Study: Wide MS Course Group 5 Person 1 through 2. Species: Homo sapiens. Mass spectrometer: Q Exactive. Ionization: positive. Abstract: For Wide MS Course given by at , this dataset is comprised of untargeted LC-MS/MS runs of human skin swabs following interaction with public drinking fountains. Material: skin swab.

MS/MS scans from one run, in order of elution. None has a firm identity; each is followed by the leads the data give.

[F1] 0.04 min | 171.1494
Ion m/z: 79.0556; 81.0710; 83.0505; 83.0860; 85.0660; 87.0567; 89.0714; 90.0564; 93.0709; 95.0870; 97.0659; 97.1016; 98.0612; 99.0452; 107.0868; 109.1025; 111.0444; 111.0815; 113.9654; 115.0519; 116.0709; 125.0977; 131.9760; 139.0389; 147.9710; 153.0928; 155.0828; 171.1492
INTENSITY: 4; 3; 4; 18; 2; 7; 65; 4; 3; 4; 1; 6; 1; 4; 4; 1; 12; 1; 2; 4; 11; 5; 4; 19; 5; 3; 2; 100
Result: Likely formula C9H18N2O ([M+H]+, ion C9H19N2O+).
Chance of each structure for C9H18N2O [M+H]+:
- 3-Cyclohexyl-1,1-dimethylurea, CN(C)C(=O)NC1CCCCC1, p=0.24
- 1-Cyclohexyl-3-ethylurea, CCNC(=O)NC1CCCCC1, p=0.05
- not listed, p=0.71
Peak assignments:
- m/z 83.0860 C6H11+ (loss of C3H8N2O)
- m/z 89.0714 C3H9N2O+ (loss of C6H10)
- m/z 97.1016 C7H13+ (loss of C2H6N2O)
- m/z 171.1492 precursor

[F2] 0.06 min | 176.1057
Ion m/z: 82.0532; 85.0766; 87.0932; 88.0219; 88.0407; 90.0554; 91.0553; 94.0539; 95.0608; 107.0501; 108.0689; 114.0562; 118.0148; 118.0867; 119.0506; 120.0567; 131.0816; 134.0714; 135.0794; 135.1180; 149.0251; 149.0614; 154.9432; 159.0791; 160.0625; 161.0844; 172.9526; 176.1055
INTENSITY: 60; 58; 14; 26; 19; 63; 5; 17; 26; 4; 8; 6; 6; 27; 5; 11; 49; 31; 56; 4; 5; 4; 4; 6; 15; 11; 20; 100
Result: Fragments with one fitting formula: 134.0714 C7H8N3+.

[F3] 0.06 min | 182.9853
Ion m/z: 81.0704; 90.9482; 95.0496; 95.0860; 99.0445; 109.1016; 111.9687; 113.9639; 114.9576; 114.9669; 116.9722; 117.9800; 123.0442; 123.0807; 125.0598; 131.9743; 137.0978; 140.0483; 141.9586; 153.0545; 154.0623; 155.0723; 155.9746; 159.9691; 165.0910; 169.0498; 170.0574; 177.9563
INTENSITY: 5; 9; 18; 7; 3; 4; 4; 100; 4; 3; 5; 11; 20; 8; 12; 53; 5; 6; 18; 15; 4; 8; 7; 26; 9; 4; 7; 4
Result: Probably not a sample metabolite as such: iron adduct ion, FeC5H7N2O2+.

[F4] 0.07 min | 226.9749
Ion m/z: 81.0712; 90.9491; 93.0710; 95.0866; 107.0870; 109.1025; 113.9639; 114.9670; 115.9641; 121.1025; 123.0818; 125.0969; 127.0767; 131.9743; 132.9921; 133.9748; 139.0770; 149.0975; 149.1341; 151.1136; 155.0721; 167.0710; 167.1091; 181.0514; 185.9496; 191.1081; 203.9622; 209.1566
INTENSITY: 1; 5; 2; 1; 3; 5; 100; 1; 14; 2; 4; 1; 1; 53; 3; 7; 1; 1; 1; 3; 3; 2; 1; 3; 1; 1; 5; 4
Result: Likely inorganic or metal-containing ion.

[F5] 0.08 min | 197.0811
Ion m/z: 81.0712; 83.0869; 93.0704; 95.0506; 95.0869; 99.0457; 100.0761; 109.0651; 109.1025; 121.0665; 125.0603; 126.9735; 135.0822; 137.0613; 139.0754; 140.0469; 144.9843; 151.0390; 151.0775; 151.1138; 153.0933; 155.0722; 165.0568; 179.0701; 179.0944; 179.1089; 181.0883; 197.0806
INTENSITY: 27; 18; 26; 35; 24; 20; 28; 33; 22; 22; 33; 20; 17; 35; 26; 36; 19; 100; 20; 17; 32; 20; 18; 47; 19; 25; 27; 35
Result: [M+H]+ of C10H12O4; best candidate, uncertain: Cantharidin, CC12C(=O)OC(=O)C1(C)C1CCC2O1.

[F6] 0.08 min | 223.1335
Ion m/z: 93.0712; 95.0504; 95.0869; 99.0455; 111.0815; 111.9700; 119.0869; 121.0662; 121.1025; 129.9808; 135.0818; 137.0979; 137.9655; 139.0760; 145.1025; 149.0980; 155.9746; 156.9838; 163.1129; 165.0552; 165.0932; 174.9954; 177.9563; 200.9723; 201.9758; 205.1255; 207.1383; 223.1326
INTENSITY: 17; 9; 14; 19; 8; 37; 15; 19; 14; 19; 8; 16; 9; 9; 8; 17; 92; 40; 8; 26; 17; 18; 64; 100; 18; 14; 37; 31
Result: Tentative composition C13H19O3+. This spectrum alone may not be enough to confirm it. Some main peaks are unassigned, so the spectrum may be mixed.

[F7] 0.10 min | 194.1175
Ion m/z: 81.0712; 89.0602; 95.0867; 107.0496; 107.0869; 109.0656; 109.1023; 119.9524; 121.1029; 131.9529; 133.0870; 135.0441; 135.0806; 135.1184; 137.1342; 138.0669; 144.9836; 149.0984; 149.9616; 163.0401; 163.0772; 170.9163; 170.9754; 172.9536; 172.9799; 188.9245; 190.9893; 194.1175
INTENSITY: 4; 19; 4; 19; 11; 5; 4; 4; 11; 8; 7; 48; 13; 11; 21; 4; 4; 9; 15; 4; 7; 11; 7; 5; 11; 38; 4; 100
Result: Ion formula C11H16NO2+; adduct and structure open.

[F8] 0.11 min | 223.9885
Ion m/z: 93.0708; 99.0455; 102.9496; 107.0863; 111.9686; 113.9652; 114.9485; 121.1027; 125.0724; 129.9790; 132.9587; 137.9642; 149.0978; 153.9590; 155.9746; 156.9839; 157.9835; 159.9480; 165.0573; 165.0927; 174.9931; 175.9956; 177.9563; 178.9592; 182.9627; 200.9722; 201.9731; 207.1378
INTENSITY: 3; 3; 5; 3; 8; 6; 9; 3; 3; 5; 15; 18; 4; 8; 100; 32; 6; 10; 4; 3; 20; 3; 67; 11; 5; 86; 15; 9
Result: Likely inorganic or metal-containing ion.

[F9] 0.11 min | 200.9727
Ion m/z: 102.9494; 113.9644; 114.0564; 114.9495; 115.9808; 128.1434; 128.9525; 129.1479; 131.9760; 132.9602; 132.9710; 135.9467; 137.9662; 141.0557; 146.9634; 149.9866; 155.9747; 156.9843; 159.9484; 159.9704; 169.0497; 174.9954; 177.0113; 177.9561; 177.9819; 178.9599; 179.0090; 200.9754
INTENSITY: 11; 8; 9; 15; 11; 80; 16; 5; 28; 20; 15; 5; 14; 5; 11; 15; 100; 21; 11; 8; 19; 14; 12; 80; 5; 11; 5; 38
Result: Likely inorganic or metal-containing ion.

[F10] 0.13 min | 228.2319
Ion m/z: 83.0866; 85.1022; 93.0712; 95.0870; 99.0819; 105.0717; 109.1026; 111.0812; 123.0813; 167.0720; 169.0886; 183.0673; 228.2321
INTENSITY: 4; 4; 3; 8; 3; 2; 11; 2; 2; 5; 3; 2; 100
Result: Ion formula C14H30NO+; adduct and structure open.

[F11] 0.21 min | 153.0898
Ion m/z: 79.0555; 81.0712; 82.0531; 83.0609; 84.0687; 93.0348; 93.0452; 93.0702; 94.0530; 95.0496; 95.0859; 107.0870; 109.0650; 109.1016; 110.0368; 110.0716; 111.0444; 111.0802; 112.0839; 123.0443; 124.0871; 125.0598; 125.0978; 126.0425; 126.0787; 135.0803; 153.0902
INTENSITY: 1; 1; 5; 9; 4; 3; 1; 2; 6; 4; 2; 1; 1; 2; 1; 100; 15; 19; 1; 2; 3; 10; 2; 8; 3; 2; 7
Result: Likely formula C9H12O2 ([M+H]+, ion C9H13O2+).

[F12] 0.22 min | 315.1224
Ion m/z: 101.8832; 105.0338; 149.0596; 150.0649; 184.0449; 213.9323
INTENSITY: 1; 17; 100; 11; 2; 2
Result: Likely Diethylene glycol dibenzoate, O=C(OCCOCCOC(=O)c1ccccc1)c1ccccc1 or a close isomer (C18H18O5, [M+H]+).
Chance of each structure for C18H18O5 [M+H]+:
- Diethylene glycol dibenzoate, O=C(OCCOCCOC(=O)c1ccccc1)c1ccccc1, p=0.42
- not listed, p=0.58
Peak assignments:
- m/z 105.0338 C7H5O+
- m/z 149.0596 C9H9O2+ (loss of C9H10O3)

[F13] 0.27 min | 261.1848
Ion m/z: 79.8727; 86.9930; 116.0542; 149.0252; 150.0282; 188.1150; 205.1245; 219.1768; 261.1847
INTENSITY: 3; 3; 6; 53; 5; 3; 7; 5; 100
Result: Tentative composition C17H25O2+. This spectrum alone may not be enough to confirm it.

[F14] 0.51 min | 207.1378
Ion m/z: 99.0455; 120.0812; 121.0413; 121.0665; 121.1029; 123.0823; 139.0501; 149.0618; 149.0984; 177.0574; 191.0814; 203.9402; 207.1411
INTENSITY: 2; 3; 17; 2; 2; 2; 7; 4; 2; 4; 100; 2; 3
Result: Tentative composition C13H19O2+. This scan alone may not settle the call. Some main peaks are unassigned, so the spectrum may be mixed.

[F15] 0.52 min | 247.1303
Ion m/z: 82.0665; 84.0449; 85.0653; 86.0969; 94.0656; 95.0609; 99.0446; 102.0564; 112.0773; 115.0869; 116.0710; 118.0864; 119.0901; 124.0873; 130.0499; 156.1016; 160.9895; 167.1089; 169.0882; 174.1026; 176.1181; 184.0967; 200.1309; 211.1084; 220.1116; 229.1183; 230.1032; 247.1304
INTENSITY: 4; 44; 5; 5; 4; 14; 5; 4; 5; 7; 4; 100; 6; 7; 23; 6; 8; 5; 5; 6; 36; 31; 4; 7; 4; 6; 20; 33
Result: Mass differences fit NH3 to 230.1032. Fragments with one fitting formula: 174.1026 C10H12N3+, 130.0499 C5H8NO3+, 118.0864 C5H12NO2+, 115.0869 C5H11N2O+, 95.0609 C5H7N2+, 84.0449 C4H6NO+.
